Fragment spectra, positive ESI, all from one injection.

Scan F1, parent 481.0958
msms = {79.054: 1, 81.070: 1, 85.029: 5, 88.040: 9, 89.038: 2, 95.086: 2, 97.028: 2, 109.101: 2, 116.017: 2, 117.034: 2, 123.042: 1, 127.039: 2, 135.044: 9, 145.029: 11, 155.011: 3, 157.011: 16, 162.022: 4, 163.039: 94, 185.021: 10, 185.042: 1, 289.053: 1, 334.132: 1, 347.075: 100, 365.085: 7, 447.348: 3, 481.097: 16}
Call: Fragments with one fitting formula: 88.040 C3H6NO2+, 85.029 C4H5O2+. Elutes at 10.5 min.

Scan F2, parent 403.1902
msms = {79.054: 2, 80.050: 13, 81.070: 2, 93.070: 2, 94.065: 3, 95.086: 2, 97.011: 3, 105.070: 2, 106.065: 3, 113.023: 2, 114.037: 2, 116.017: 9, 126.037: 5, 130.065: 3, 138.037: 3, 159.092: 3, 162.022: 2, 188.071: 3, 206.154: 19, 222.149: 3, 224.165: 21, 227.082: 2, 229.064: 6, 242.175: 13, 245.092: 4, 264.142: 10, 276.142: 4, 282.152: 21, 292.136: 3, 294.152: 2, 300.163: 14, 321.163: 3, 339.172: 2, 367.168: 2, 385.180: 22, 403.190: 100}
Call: Tentative composition C18H31N2O6S+. Estimated probability 0.75. Elutes at 10.5 min.
Assigned peaks: 79.054 C6H7+; 80.050 C5H6N+; 81.070 C6H9+; 93.070 C7H9+; 94.065 C6H8N+; 95.086 C7H11+; 97.011 C5H5S+; 105.070 C8H9+; 106.065 C7H8N+; 113.023 C5H5O3+; 114.037 C5H8NS+; 116.017 C4H6NOS+; 126.037 C6H8NS+; 130.065 C9H8N+; 138.037 C7H8NS+; 159.092 C10H11N2+; 162.022 C5H8NO3S+; 188.071 C11H10NO2+; 206.154 C13H20NO+; 222.149 C13H20NO2+; 224.165 C13H22NO2+; 229.064 C9H13N2O3S+; 242.175 C13H24NO3+; 264.142 C15H22NOS+; 276.142 C16H22NOS+; 282.152 C15H24NO2S+; 292.136 C16H22NO2S+; 294.152 C16H24NO2S+; 300.163 C15H26NO3S+; 321.163 C17H25N2O2S+ loss of CH6O4; 367.168 C18H27N2O4S+ loss of 2 H2O; 385.180 C18H29N2O5S+ loss of H2O; 403.190 C18H31N2O6S+ (precursor)

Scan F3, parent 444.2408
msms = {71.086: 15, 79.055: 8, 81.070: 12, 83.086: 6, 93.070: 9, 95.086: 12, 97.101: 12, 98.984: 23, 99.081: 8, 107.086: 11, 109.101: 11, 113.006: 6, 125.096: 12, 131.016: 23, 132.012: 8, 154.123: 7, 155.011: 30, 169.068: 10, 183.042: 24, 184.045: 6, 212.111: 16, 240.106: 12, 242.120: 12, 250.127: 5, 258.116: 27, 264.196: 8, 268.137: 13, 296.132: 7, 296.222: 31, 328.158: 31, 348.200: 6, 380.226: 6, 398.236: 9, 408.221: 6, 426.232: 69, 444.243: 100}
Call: Ion C22H38NO6S+, likely [M+H]+ of C22H37NO6S; structure open. Estimated probability 0.82. Elutes at 10.7 min.
Assigned peaks: 71.086 C5H11+; 79.055 C6H7+; 81.070 C6H9+; 83.086 C6H11+; 93.070 C7H9+; 95.086 C7H11+; 97.101 C7H13+; 99.081 C6H11O+; 107.086 C8H11+; 109.101 C8H13+; 113.006 C5H5OS+; 125.096 C8H13O+; 131.016 C5H7O2S+; 132.012 C4H6NO2S+; 154.123 C9H16NO+; 169.068 C9H13OS+; 212.111 C11H18NOS+; 240.106 C12H18NO2S+; 242.120 C12H20NO2S+; 250.127 C14H20NOS+; 258.116 C12H20NO3S+; 264.196 C16H26NO2+; 268.137 C14H22NO2S+; 296.132 C15H22NO3S+; 296.222 C17H30NO3+; 328.158 C16H26NO4S+; 348.200 C20H30NO2S+ loss of C2H8O4; 380.226 C21H34NO3S+ loss of CH2O2 + H2O; 398.236 C21H36NO4S+ loss of CH2O2; 408.221 C22H34NO4S+ loss of 2 H2O; 426.232 C22H36NO5S+ loss of H2O; 444.243 C22H38NO6S+ (precursor)

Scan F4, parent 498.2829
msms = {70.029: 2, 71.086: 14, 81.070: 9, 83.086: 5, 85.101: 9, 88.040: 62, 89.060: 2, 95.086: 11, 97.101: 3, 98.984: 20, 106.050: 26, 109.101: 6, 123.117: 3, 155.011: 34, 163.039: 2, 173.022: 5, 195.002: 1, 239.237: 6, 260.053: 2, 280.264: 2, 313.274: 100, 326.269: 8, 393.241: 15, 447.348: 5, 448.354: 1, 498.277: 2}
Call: Tentatively the lipid LPS 16:0 (C22H44NO9P, [M+H]+). Estimated probability 0.55. Elutes at 10.8 min.
Assigned peaks: 71.086 C5H11+; 81.070 C6H9+; 83.086 C6H11+; 85.101 C6H13+; 88.040 C3H6NO2+; 95.086 C7H11+; 98.984 H4O4P+; 106.050 C3H8NO3+; 109.101 C8H13+; 155.011 C3H8O5P+; 173.022 C3H10O6P+; 239.237 C16H31O+; 313.274 C19H37O3+; 326.269 C19H36NO3+; 393.241 C19H38O6P+

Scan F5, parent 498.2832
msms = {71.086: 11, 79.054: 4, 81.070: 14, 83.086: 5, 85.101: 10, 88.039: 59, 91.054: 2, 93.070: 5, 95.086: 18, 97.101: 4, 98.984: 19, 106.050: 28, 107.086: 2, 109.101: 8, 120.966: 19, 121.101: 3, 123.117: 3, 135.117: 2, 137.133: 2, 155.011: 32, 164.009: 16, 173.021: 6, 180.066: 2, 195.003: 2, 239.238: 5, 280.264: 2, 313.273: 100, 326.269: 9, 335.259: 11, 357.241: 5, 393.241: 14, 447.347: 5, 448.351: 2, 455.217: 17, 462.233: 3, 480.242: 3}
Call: Tentatively the lipid LPS 16:0 (C22H44NO9P, [M+H]+). Estimated probability 0.54. Elutes at 11.3 min.
Assigned peaks: 71.086 C5H11+; 79.054 C6H7+; 81.070 C6H9+; 83.086 C6H11+; 85.101 C6H13+; 88.039 C3H6NO2+; 93.070 C7H9+; 95.086 C7H11+; 97.101 C7H13+; 98.984 H4O4P+; 106.050 C3H8NO3+; 109.101 C8H13+; 155.011 C3H8O5P+; 173.021 C3H10O6P+; 239.238 C16H31O+; 313.273 C19H37O3+; 326.269 C19H36NO3+; 335.259 C21H35O3+; 357.241 C16H38O6P+; 393.241 C19H38O6P+

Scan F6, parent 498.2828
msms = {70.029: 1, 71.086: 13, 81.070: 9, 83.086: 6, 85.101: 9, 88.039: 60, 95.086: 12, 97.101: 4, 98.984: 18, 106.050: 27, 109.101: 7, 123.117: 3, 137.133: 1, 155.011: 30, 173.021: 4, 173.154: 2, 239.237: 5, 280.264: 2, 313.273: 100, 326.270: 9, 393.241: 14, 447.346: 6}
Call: Tentatively the lipid LPS 16:0 (C22H44NO9P, [M+H]+). Estimated probability 0.55. Elutes at 12.2 min.
Assigned peaks: 71.086 C5H11+; 81.070 C6H9+; 83.086 C6H11+; 85.101 C6H13+; 88.039 C3H6NO2+; 95.086 C7H11+; 98.984 H4O4P+; 106.050 C3H8NO3+; 109.101 C8H13+; 155.011 C3H8O5P+; 173.021 C3H10O6P+; 239.237 C16H31O+; 313.273 C19H37O3+; 326.270 C19H36NO3+; 393.241 C19H38O6P+

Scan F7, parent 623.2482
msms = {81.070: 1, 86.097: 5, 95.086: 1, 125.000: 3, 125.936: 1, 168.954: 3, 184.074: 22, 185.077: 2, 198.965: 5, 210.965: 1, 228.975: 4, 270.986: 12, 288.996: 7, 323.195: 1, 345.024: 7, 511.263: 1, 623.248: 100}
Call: Fragments with one fitting formula: 86.097 C5H12N+, 81.070 C6H9+. Elutes at 13.0 min.

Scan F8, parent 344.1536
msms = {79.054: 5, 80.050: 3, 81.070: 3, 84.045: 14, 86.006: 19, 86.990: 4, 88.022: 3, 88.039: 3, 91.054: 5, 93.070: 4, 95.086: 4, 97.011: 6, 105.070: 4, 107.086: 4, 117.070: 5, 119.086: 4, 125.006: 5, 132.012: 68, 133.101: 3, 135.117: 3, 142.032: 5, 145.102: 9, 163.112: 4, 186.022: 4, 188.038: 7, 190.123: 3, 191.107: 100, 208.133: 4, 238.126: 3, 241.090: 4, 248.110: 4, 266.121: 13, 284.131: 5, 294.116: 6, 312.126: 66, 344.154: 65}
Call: Tentative composition C16H26NO5S+. Estimated probability 0.69. Elutes at 13.5 min.
Assigned peaks: 79.054 C6H7+; 84.045 C4H6NO+; 86.006 C3H4NS+; 86.990 C3H3OS+; 91.054 C7H7+; 97.011 C5H5S+; 117.070 C9H9+; 119.086 C9H11+; 125.006 C6H5OS+; 132.012 C4H6NO2S+; 142.032 C6H8NOS+; 145.102 C11H13+; 186.022 C7H8NO3S+; 188.038 C7H10NO3S+; 191.107 C12H15O2+; 248.110 C14H18NOS+ loss of C2H8O4; 266.121 C14H20NO2S+ loss of C2H6O3; 284.131 C14H22NO3S+ loss of C2H4O2; 294.116 C15H20NO3S+ loss of CH6O2; 312.126 C15H22NO4S+ loss of CH4O; 344.154 C16H26NO5S+ (precursor)

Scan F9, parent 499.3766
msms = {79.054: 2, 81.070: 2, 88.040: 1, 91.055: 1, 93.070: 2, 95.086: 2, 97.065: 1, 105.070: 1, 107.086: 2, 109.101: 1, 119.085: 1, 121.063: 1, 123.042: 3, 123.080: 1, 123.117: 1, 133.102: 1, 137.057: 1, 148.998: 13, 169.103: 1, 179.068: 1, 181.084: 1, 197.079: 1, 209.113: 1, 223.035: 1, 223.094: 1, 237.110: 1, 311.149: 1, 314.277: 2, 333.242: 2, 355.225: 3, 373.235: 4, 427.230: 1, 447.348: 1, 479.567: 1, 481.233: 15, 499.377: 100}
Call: Tentative composition C30H52NaO4+. Elutes at 13.6 min.

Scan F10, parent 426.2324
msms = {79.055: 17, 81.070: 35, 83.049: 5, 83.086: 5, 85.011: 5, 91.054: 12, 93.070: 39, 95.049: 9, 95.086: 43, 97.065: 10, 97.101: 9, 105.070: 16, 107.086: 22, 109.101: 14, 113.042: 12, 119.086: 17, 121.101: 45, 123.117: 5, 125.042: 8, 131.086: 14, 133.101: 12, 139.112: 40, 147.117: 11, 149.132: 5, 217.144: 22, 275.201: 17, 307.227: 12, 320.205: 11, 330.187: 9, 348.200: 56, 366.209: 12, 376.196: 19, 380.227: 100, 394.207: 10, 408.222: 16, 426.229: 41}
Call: Candidate ion formulas, none certain: C22H36NO5S+ 0.62. If right, neutral C22H35NO5S, [M+H]+. If C22H36NO5S+: fragment formulas: 408.222 C22H34NO4S+, 394.207 C21H32NO4S+, 380.227 C21H34NO3S+, 376.196 C21H30NO3S+, 366.209 C20H32NO3S+, 348.200 C20H30NO2S+, 320.205 C19H30NOS+, 307.227 C19H31O3+, 275.201 C18H27O2+, 217.144 C11H21O4+, 149.132 C11H17+, 147.117 C11H15+, 139.112 C9H15O+, 133.101 C10H13+, 131.086 C10H11+, 125.042 C7H9S+, 123.117 C9H15+, 121.101 C9H13+, 119.086 C9H11+, 113.042 C6H9S+, 109.101 C8H13+, 107.086 C8H11+, 105.070 C8H9+, 97.101 C7H13+, 97.065 C6H9O+, 95.086 C7H11+, 95.049 C6H7O+, 93.070 C7H9+, 91.054 C7H7+, 85.011 C4H5S+, 83.086 C6H11+, 83.049 C5H7O+, 81.070 C6H9+, 79.055 C6H7+. Precursor loses H2O to 408.222, CH2O2 to 380.227. Elutes at 13.8 min.

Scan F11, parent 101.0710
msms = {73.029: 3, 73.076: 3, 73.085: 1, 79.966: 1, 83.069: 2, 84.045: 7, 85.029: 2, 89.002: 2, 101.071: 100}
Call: The ion is C4H9N2O+. Elutes at 13.9 min.

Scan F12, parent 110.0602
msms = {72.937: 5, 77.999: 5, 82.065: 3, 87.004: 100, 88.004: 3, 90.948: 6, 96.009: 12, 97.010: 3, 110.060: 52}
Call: Tentative composition C6H8NO+. Some main peaks are unassigned, so the spectrum may be mixed. Elutes at 14.1 min.

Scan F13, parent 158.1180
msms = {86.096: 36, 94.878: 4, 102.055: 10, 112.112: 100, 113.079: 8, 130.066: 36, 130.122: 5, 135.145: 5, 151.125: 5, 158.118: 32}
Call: Ion C8H16NO2+, likely [M+H]+ of C8H15NO2; structure open. Estimated probability 0.80. Elutes at 14.7 min.
Assigned peaks: 86.096 C5H12N+ loss of C3H4O2; 102.055 C4H8NO2+ loss of C4H8; 112.112 C7H14N+ loss of CH2O2; 130.122 C7H16NO+ loss of CO; 158.118 C8H16NO2+ (precursor)

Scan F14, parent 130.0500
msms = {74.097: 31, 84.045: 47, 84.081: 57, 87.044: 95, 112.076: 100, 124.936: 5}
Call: Ion C5H8NO3+, likely [M+H]+ of C5H7NO3; structure open. Elutes at 14.9 min.

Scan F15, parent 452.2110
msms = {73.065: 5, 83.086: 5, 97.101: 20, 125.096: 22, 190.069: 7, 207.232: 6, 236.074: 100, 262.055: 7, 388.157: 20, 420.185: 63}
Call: Candidate ion formulas, none certain: C23H34NO6S+ 0.78. If C23H34NO6S+: fragments: 420.185 C22H30NO5S+, 388.157 C21H26NO4S+, 262.055 C13H12NO3S+, 236.074 C12H14NO2S+, 190.069 C11H12NS+, 125.096 C8H13O+, 97.101 C7H13+, 83.086 C6H11+, 73.065 C4H9O+. Precursor loses CH4O to 420.185. Elutes at 14.9 min.

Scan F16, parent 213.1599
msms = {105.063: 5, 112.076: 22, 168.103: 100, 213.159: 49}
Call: Ion C11H21N2O2+, likely [M+H]+ of C11H20N2O2; structure open. Estimated probability 0.88. Elutes at 15.1 min.
Assigned peaks: 112.076 C6H10NO+; 168.103 C9H14NO2+ loss of C2H7N; 213.159 C11H21N2O2+ (precursor)

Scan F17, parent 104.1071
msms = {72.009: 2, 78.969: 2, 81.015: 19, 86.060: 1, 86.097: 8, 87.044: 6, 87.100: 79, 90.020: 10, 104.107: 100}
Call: Tentative composition C5H14NO+. The call may need more than this one scan. Some main peaks are unassigned, so the spectrum may be mixed. Elutes at 15.5 min.

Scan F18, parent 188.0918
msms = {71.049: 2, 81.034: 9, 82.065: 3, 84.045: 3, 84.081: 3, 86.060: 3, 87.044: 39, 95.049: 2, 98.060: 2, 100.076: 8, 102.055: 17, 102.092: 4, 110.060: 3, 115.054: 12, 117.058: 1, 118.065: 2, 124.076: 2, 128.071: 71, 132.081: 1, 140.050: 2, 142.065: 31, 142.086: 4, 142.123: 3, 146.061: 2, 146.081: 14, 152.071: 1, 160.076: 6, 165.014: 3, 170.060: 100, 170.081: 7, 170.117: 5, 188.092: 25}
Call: Tentative composition C8H14NO4+. Elutes at 15.8 min.

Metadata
Organism or sample type: Solanum lycopersicum
Mass spectrometer: Q Exactive
Method: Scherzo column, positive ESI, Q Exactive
Extract: methanol-water (1:1)
Material: Seed
Study: Tomato Endophyte Positive Mode
